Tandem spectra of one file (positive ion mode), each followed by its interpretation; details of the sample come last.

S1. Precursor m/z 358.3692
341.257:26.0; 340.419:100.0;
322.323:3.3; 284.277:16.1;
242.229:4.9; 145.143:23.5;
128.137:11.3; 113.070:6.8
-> Tentative composition C22H48NO2+. Much of the strong signal is not assigned to this ion. Observed at 17.5 min.

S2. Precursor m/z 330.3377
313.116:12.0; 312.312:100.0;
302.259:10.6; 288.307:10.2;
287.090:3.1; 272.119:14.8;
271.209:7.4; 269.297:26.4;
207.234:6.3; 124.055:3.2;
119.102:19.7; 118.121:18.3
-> Tentative composition C20H44NO2+. Much of the strong signal is not assigned to this ion. Observed at 17.5 min.

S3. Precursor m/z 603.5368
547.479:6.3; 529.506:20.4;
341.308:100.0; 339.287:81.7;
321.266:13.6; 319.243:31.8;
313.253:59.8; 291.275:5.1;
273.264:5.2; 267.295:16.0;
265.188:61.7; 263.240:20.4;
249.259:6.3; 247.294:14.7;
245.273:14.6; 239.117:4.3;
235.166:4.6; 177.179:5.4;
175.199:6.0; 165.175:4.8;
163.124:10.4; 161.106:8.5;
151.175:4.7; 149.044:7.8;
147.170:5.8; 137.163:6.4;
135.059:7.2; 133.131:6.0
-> Tentative composition C39H71O4+. Observed at 17.6 min.

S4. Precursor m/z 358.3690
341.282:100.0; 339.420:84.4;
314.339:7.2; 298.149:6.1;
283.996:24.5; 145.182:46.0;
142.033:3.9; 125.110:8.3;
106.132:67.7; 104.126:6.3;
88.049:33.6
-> Tentative composition C22H48NO2+. Observed at 17.6 min.

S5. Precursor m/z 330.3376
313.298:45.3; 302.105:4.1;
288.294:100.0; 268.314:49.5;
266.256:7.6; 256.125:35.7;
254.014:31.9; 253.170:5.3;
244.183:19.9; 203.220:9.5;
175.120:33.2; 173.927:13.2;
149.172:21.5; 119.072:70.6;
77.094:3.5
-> Tentative composition C20H44NO2+. Much of the strong signal is not assigned to this ion. Observed at 17.7 min.

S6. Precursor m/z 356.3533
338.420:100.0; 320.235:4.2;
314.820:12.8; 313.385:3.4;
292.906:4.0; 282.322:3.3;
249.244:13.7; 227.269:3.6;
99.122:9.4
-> Tentative composition C22H46NO2+. Much of the strong signal is not assigned to this ion. Observed at 17.7 min.

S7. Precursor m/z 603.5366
603.537:100.0 <C39H71O4+ precursor>; 341.306:31.7 <C21H41O3+>;
339.290:5.2 <C21H39O3+>; 313.275:12.9 <C19H37O3+>;
267.270:4.7 <C18H35O+>; 265.253:19.8 <C18H33O+>;
263.238:3.5 <C18H31O+>; 247.243:9.5 <C18H31+>;
245.227:4.6 <C18H29+>; 175.149:4.4 <C13H19+>;
165.164:4.7 <C12H21+>; 163.149:5.3 <C12H19+>;
161.133:6.1 <C12H17+>; 151.149:5.3 <C11H19+>;
149.133:10.1 <C11H17+>; 137.133:8.5 <C10H17+>;
135.117:17.5 <C10H15+>; 133.102:5.3 <C10H13+>;
123.117:19.3 <C9H15+>; 121.102:22.4 <C9H13+>;
119.086:4.2 <C9H11+>; 111.117:12.2 <C8H15+>;
109.102:37.7 <C8H13+>; 107.086:9.5 <C8H11+>;
97.101:27.5 <C7H13+>; 97.065:7.2 <C6H9O+>;
95.086:59.7 <C7H11+>; 93.070:8.7 <C7H9+>
-> Likely formula C39H72O5 ([M+H-H2O]+, ion C39H71O4+). Likely class: Glycerolipids. (p = 0.89). Observed at 17.8 min.

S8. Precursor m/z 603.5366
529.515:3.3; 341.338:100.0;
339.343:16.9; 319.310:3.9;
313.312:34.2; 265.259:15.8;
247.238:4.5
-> The ion is C39H71O4+. This scan alone may not settle the call. Observed at 17.8 min.

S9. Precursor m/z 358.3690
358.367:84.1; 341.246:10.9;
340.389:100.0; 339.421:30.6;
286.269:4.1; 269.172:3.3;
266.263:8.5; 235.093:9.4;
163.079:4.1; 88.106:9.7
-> Tentative composition C22H48NO2+. This scan alone may not settle the call. Much of the strong signal is not assigned to this ion. Observed at 17.8 min.

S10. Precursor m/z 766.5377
708.133:40.6; 707.489:100.0 <C38H71NNaO7P+•>;
583.476:23.5 <C38H63O4+ (loss of C3H15NNaO4P)>
-> Tentative composition C41H78NNaO8P+. Observed at 17.8 min.

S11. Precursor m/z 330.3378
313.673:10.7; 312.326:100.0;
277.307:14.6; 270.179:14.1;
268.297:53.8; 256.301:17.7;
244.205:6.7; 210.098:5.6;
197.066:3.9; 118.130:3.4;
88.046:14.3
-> Tentative composition C20H44NO2+. Observed at 17.8 min.

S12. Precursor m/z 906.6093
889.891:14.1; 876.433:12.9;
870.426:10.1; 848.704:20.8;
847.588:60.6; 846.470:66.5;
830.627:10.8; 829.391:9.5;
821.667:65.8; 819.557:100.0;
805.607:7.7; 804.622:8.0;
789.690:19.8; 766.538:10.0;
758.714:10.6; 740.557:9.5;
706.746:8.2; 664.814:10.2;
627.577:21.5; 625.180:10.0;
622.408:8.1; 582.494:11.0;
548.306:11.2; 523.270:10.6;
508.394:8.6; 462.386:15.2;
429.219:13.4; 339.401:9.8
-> Tentative composition C47H89NO13P+. This scan alone may not settle the call. Observed at 17.9 min.

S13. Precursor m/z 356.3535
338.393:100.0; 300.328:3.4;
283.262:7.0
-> Tentative composition C22H46NO2+. Much of the strong signal is not assigned to this ion. Observed at 18.0 min.

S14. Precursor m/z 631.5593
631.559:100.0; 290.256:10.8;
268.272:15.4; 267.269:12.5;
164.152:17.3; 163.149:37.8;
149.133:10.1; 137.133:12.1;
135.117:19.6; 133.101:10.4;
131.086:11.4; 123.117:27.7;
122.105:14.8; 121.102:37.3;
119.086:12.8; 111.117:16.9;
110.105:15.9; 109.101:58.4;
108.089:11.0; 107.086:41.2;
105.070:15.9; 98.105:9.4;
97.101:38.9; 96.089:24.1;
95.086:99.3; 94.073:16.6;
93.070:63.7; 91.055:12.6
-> Low-mass fragments fit 163.149 C12H19+, 149.133 C11H17+, 137.133 C10H17+, 135.117 C10H15+, 133.101 C10H13+, 131.086 C10H11+, 123.117 C9H15+, 121.102 C9H13+, 119.086 C9H11+, 111.117 C8H15+, 109.101 C8H13+, 107.086 C8H11+, 105.070 C8H9+, 97.101 C7H13+, 95.086 C7H11+, 93.070 C7H9+, 91.055 C7H7+. No formula scored well. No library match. Observed at 18.0 min.

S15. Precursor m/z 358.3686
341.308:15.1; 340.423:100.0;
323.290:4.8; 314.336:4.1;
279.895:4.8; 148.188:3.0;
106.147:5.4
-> The ion is C22H48NO2+. This scan alone may not settle the call. Much of the strong signal is not assigned to this ion. Observed at 18.1 min.

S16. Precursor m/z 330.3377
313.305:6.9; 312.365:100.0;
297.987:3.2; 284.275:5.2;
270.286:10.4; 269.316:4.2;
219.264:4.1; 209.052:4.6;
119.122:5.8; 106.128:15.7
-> Tentative composition C20H44NO2+. Much of the strong signal is not assigned to this ion. Observed at 18.1 min.

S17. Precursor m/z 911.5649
669.566:7.0 <C38H78NaO7+>; 651.562:100.0;
629.570:26.6; 282.955:62.9
-> Likely formula C47H85O13P ([M+Na]+, ion C47H85NaO13P+). This scan alone may not settle the call. (p = 0.76). Observed at 18.1 min.

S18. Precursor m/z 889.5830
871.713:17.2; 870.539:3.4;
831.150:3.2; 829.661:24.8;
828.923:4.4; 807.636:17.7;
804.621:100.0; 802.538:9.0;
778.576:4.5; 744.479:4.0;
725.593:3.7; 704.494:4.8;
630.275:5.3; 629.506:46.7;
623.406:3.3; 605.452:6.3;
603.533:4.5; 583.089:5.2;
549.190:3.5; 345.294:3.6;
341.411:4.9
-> Tentative composition C47H86O13P+. This scan alone may not settle the call. Much of the strong signal is not assigned to this ion. Observed at 18.1 min.

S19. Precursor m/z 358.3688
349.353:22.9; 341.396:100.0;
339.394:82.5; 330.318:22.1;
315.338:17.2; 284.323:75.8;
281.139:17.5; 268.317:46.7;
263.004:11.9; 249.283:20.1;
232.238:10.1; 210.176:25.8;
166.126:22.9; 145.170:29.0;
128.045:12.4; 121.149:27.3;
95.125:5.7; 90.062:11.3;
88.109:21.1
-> The ion is C22H48NO2+. This scan alone may not settle the call. Observed at 18.3 min.

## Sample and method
Source: Homo sapiens
Instrument: LTQ Orbitrap Velos
Sample metadata: treatment: viral protein orf6 plasmid; material: cells; strain: HEK293T; time: 48 h
Study: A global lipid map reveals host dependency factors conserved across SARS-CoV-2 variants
